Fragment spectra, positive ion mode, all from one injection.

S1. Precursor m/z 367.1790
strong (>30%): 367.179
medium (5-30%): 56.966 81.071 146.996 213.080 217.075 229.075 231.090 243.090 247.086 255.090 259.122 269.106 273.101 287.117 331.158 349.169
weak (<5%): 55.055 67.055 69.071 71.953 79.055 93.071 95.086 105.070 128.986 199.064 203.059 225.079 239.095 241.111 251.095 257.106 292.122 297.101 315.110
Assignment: Reads as metal adduct ion. Energy setting: 27.5.

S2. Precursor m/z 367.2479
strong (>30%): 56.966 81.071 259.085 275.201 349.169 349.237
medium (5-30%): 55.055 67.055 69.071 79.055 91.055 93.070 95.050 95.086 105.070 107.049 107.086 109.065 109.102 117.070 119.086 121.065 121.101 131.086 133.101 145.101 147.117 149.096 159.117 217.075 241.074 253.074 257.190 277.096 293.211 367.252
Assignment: Ion formula probably C21H35O5+. This spectrum alone may not be enough to confirm it. Energy setting: 27.5.

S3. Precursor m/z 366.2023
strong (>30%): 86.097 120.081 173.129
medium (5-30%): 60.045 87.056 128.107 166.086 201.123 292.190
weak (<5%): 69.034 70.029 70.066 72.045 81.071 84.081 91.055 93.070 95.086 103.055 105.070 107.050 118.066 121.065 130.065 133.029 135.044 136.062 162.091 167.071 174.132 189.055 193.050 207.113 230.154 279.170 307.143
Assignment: Main product ions: 173.129 C8H17N2O2+, 86.097 C5H12N+. Tentatively Ser-Leu-Phe, CC(C)CC(NC(=O)C(N)CO)C(=O)NC(Cc1ccccc1)C(=O)O or a related isomer (C18H27N3O5, [M+H]+). Energy setting: 27.5.
Candidates for C18H27N3O5 [M+H]+, with the chance of each: Ser-Leu-Phe, CC(C)CC(NC(=O)C(N)CO)C(=O)NC(Cc1ccccc1)C(=O)O, p=26%; Ser-Ile-Phe, CCC(C)C(NC(=O)C(N)CO)C(=O)NC(Cc1ccccc1)C(=O)O, p=7%; other, p=67%

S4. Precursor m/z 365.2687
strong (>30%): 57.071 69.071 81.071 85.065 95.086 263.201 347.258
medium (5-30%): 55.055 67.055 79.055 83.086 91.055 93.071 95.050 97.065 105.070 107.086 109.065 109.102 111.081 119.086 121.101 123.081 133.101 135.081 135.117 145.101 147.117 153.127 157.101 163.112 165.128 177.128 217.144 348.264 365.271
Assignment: Mass differences fit H2O to 347.258. Main product ions: 347.258 C22H35O3+, 57.071 C4H9+. C22H37O4+; most likely C22H36O4 as [M+H]+. No structure assigned. Energy setting: 27.5.

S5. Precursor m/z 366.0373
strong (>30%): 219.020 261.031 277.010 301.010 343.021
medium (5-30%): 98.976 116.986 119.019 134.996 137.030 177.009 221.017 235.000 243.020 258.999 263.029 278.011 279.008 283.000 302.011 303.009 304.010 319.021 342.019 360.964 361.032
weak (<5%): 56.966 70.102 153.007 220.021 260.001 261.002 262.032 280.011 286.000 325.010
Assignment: Reads as metal adduct ion. Energy setting: 27.5.

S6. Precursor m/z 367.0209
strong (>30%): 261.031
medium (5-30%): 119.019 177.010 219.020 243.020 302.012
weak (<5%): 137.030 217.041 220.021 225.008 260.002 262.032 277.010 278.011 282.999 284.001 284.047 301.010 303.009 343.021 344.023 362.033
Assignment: Ranked ion formulas (unconfirmed): C9H13N4O8P2+ 0.09. Energy setting: 27.5.

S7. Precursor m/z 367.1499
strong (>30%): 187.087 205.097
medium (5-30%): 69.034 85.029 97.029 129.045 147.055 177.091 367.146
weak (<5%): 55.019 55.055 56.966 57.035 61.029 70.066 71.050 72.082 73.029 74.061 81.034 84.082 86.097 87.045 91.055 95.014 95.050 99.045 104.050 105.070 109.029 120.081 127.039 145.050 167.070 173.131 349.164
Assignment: Mass differences fit C6H10O5 to 205.097, C6H12O6 to 187.087. Fragment formulas: 205.097 C11H13N2O2+, 187.087 C11H11N2O+. C17H23N2O7+; most likely C17H22N2O7 as [M+H]+. No structure assigned. Energy setting: 27.5.

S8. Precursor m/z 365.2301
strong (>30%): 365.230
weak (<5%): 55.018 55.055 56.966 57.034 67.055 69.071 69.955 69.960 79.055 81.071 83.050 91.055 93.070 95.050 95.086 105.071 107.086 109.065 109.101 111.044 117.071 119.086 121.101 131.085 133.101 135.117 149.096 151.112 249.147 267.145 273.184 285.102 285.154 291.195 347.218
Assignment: Low-mass fragments fit 93.070 C7H9+, 91.055 C7H7+, 81.071 C6H9+. Energy setting: 27.5.

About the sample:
Organism listed for the study: Hydrangea macrophylla
Acquired on: Q Exactive
Title: Reference metabolome of Hydrangea macrophylla, several tissues, redundant spectra removed
